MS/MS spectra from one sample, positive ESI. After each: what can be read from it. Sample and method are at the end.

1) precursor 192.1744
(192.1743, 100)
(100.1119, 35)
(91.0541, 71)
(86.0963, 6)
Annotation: Tentatively Benzyl-triethylammonium, CC[N+](CC)(CC)Cc1ccccc1 or a related isomer (C13H22N, [M]+). Class: Benzene and substituted derivatives. Estimated probability 0.68. tR 1.5 min.
Chance of each structure for C13H22N [M]+: Benzyl-triethylammonium, CC[N+](CC)(CC)Cc1ccccc1 (0.47) | not listed (0.53)
Annotated peaks: 192.1743: C13H22N+ precursor | 100.1119: C6H14N+ loss of C7H8 | 91.0541: C7H7+ loss of C6H15N | 86.0963: C5H12N+ loss of C8H10

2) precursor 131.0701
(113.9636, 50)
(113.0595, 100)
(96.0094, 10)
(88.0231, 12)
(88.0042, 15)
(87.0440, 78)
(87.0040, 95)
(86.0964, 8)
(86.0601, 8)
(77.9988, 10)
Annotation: Likely formula C6H10O3 ([M+H]+, ion C6H11O3+). Much of the strong signal is not assigned to this ion. tR 1.6 min.

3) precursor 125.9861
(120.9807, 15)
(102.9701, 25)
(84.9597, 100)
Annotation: Likely calcium adduct ion: CaC3H4NO2+. Estimated probability 0.65. tR 1.6 min.

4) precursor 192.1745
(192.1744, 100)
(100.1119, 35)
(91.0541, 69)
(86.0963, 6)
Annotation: Tentatively Benzyl-triethylammonium, CC[N+](CC)(CC)Cc1ccccc1 or a related isomer (C13H22N, [M]+). Class: Benzene and substituted derivatives. Estimated probability 0.68. tR 1.6 min.
Chance of each structure for C13H22N [M]+: Benzyl-triethylammonium, CC[N+](CC)(CC)Cc1ccccc1 (0.47) | not listed (0.53)
Annotated peaks: 192.1744: C13H22N+ precursor | 100.1119: C6H14N+ loss of C7H8 | 91.0541: C7H7+ loss of C6H15N | 86.0963: C5H12N+ loss of C8H10

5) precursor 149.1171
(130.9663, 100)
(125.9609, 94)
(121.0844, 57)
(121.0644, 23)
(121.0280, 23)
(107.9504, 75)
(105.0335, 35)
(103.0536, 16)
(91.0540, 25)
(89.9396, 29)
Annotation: Composition C7H17O3+; not identified further. A better scan would help confirm this. tR 1.6 min.

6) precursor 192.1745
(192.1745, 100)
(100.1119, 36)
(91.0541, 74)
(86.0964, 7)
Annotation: Tentatively Benzyl-triethylammonium, CC[N+](CC)(CC)Cc1ccccc1 or a related isomer (C13H22N, [M]+). Estimated probability 0.68. tR 1.7 min.
Chance of each structure for C13H22N [M]+: Benzyl-triethylammonium, CC[N+](CC)(CC)Cc1ccccc1 (0.47) | not listed (0.53)
Annotated peaks: 192.1745: C13H22N+ precursor | 100.1119: C6H14N+ loss of C7H8 | 91.0541: C7H7+ loss of C6H15N | 86.0964: C5H12N+ loss of C8H10

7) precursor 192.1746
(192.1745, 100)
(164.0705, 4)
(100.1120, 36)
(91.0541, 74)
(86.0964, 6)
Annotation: Tentatively Benzyl-triethylammonium, CC[N+](CC)(CC)Cc1ccccc1 or a related isomer (C13H22N, [M]+). Estimated probability 0.68. tR 1.8 min.
Chance of each structure for C13H22N [M]+: Benzyl-triethylammonium, CC[N+](CC)(CC)Cc1ccccc1 (0.47) | not listed (0.53)
Annotated peaks: 192.1745: C13H22N+ precursor | 100.1120: C6H14N+ loss of C7H8 | 91.0541: C7H7+ loss of C6H15N | 86.0964: C5H12N+ loss of C8H10

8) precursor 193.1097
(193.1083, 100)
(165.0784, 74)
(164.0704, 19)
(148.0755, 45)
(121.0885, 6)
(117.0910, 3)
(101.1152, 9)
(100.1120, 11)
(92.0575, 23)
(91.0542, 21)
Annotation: Losses from the precursor: C2H4 to 165.0784. Low-mass fragments fit 100.1120 C6H14N+. tR 1.8 min.

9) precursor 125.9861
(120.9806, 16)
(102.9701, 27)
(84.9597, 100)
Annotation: Likely calcium adduct ion: CaC3H4NO2+. Estimated probability 0.65. tR 2.0 min.

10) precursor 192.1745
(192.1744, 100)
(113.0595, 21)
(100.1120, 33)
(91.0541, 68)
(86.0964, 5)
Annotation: Tentatively Benzyl-triethylammonium, CC[N+](CC)(CC)Cc1ccccc1 or a related isomer (C13H22N, [M]+). Estimated probability 0.67. tR 2.0 min.
Chance of each structure for C13H22N [M]+: Benzyl-triethylammonium, CC[N+](CC)(CC)Cc1ccccc1 (0.46) | not listed (0.54)
Annotated peaks: 192.1744: C13H22N+ precursor | 100.1120: C6H14N+ loss of C7H8 | 91.0541: C7H7+ loss of C6H15N | 86.0964: C5H12N+ loss of C8H10

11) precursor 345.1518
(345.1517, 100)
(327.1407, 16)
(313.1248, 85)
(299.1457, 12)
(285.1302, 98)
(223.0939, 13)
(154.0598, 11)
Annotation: Likely formula C14H26O8 ([M+Na]+, ion C14H26NaO8+). Estimated probability 0.78. tR 2.1 min.
Chance of each structure for C14H26O8 [M+Na]+: (5-acetyloxy-2,3,4,6-tetramethoxyhexyl) acetate, COCC(OC(C)=O)C(OC)C(OC)C(COC(C)=O)OC (0.26) | (6-acetyloxy-2,3,4,5-tetramethoxyhexyl) acetate, COC(COC(C)=O)C(OC)C(OC)C(COC(C)=O)OC (0.08) | COCC(OC(C)=O)(C(C)=O)C(OC)C(OC)C(CO)OC (0.04) | not listed (0.62)
Annotated peaks: 345.1517: C14H26NaO8+ precursor | 327.1407: C14H24NaO7+ loss of H2O | 313.1248: C13H22NaO7+ loss of CH4O | 299.1457: C13H24NaO6+ loss of CH2O2 | 285.1302: C12H22NaO6+ loss of C2H4O2 | 223.0939: C10H16NaO4+ loss of C4H10O4

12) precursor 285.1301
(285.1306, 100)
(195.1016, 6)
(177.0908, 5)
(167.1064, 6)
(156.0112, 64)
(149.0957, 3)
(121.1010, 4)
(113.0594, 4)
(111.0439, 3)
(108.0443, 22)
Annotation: Ion formula probably C12H22NaO6+. This ion alone may not settle the call. tR 2.5 min.

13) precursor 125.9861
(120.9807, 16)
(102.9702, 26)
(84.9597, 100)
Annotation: Likely calcium adduct ion: CaC3H4NO2+. Estimated probability 0.65. tR 2.6 min.

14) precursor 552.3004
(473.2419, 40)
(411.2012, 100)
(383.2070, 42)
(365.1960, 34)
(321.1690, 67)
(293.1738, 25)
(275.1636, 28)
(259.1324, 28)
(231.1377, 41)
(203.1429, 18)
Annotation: Not annotated. tR 2.7 min.

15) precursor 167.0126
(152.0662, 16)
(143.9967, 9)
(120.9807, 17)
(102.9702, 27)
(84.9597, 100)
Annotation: Reads as inorganic or metal-containing ion. Estimated probability 0.80. tR 2.8 min.

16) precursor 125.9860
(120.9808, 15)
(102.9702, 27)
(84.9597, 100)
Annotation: Likely calcium adduct ion: CaC3H4NO2+. Estimated probability 0.65. tR 2.9 min.

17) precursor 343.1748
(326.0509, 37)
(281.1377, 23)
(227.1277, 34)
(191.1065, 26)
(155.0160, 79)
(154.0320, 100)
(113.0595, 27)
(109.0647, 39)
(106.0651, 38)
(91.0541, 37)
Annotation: Likely formula C17H26O7 ([M+H]+, ion C17H27O7+). A better scan would help confirm this. Estimated probability 0.73. tR 2.9 min.
Annotated peaks: 281.1377: C15H21O5+ loss of C2H6O2 | 227.1277: C12H19O4+ loss of C5H8O3 | 191.1065: C12H15O2+ loss of C5H12O5 | 113.0595: C6H9O2+ | 109.0647: C7H9O+ | 91.0541: C7H7+

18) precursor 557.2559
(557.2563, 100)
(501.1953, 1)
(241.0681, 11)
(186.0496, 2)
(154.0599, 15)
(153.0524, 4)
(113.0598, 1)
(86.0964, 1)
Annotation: Ranked ion formulas (unconfirmed): C25H42NaO12+ (92% of fragment height). The first would be C25H42O12 as [M+Na]+. Assuming C25H42NaO12+: fragments: 501.1953 C21H34NaO12+, 241.0681 C9H14NaO6+, 153.0524 C6H10NaO3+, 113.0598 C6H9O2+. tR 3.0 min.

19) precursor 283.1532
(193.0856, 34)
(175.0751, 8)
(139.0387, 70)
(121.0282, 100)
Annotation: Likely formula C15H22O5 ([M+H]+, ion C15H23O5+). Estimated probability 0.73. tR 3.0 min.
Annotated peaks: 193.0856: C11H13O3+ loss of C4H10O2 | 139.0387: C7H7O3+ loss of C8H16O2 | 121.0282: C7H5O2+ loss of C8H18O3

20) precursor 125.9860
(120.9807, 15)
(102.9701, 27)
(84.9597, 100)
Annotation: Likely calcium adduct ion: CaC3H4NO2+. Estimated probability 0.65. tR 3.1 min.

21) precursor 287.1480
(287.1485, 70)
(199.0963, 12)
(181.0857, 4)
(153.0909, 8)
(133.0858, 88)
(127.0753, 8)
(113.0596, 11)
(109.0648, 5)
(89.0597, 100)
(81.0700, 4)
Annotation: Ranked ion formulas (unconfirmed): C14H23O6+ (90% of fragment height). The first would be C14H22O6 as [M+H]+. Assuming C14H23O6+: peaks explained: 199.0963 C10H15O4+, 181.0857 C10H13O3+, 153.0909 C9H13O2+, 133.0858 C6H13O3+, 127.0753 C7H11O2+, 113.0596 C6H9O2+, 109.0648 C7H9O+, 89.0597 C4H9O2+, 81.0700 C6H9+. tR 3.2 min.

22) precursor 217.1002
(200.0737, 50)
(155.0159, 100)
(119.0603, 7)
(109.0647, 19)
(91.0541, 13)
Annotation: Composition C9H17N2O2S+; not identified further. Much of the strong signal is not assigned to this ion. tR 3.2 min.

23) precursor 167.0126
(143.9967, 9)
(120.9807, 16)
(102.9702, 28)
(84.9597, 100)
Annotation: Reads as inorganic or metal-containing ion. Estimated probability 0.80. tR 3.3 min.

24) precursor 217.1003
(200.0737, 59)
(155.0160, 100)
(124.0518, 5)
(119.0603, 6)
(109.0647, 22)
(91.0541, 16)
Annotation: Composition C9H17N2O2S+; not identified further. Much of the strong signal is not assigned to this ion. tR 3.3 min.

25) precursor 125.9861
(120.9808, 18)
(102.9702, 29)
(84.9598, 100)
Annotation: Likely calcium adduct ion: CaC3H4NO2+. Estimated probability 0.65. tR 3.4 min.

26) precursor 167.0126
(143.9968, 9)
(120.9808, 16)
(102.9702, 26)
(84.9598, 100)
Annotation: Reads as inorganic or metal-containing ion. Estimated probability 0.80. tR 3.5 min.

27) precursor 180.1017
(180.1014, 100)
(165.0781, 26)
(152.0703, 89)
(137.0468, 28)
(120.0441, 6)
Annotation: [M+H]+ of C10H13NO2; best candidate, uncertain: ethyl 4-(methylamino)benzoate, CCOC(=O)c1ccc(NC)cc1. Estimated probability 0.54. tR 3.6 min.
Chance of each structure for C10H13NO2 [M+H]+: ethyl 4-(methylamino)benzoate, CCOC(=O)c1ccc(NC)cc1 (0.54) | not listed (0.46)
Annotated peaks: 180.1014: C10H14NO2+ precursor | 165.0781: C9H11NO2+• | 152.0703: C8H10NO2+ loss of C2H4 | 137.0468: C7H7NO2+• | 120.0441: C7H6NO+ loss of C3H8O

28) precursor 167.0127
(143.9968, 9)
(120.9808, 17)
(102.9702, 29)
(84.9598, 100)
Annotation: Reads as inorganic or metal-containing ion. Estimated probability 0.80. tR 3.7 min.

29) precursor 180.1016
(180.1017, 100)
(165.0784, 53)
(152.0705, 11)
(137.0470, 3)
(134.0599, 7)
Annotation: [M+H]+ of C10H13NO2; best candidate, uncertain: ethyl 4-(methylamino)benzoate, CCOC(=O)c1ccc(NC)cc1. Estimated probability 0.62. tR 3.8 min.
Chance of each structure for C10H13NO2 [M+H]+: ethyl 4-(methylamino)benzoate, CCOC(=O)c1ccc(NC)cc1 (0.62) | methyl 4-(dimethylamino)benzoate, COC(=O)c1ccc(N(C)C)cc1 (0.04) | not listed (0.34)
Annotated peaks: 180.1017: C10H14NO2+ precursor | 165.0784: C9H11NO2+• | 152.0705: C8H10NO2+ loss of C2H4 | 134.0599: C8H8NO+ loss of C2H6O

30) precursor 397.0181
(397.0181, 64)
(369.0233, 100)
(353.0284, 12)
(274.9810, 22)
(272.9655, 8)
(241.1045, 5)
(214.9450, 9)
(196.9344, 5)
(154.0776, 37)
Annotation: Losses from the precursor: CO to 369.0233, CO2 to 353.0284. Ranked ion formulas (unconfirmed): C19H14BrN2O3+ (88% of fragment height). tR 3.9 min.

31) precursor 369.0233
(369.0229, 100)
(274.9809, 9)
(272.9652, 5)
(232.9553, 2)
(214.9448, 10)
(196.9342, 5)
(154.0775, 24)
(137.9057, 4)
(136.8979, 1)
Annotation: Reads as inorganic or metal-containing ion. Estimated probability 0.80. tR 3.9 min.

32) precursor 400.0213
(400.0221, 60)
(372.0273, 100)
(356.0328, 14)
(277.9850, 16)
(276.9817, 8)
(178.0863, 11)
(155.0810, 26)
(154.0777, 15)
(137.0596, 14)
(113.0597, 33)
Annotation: Losses from the precursor: CO to 372.0273, CO2 to 356.0328. Low-mass fragments fit 155.0810 C7H11N2O2+, 137.0596 C8H9O2+, 113.0597 C6H9O2+. tR 3.9 min.

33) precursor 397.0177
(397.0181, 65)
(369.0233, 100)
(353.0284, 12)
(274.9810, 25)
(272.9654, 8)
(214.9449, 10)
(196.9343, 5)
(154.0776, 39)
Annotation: Losses from the precursor: CO to 369.0233, CO2 to 353.0284. Ranked ion formulas (unconfirmed): C19H14BrN2O3+ (93% of fragment height). tR 4.0 min.

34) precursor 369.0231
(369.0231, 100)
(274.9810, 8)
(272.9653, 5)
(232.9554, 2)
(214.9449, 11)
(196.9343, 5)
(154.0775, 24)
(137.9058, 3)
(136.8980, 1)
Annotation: Reads as inorganic or metal-containing ion. Estimated probability 0.80. tR 4.0 min.

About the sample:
Source: Homo sapiens
Mass spectrometer: Q Exactive
Study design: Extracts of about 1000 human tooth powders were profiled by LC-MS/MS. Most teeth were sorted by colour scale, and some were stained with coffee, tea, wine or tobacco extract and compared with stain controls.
Extract: methanol-water (1:1)
Material: tooth powder
Clinical group: no disease reported
Method: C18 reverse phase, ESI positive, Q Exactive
Dataset: phase2 1000 teeth
Tags: Teeth, Stains
Accession: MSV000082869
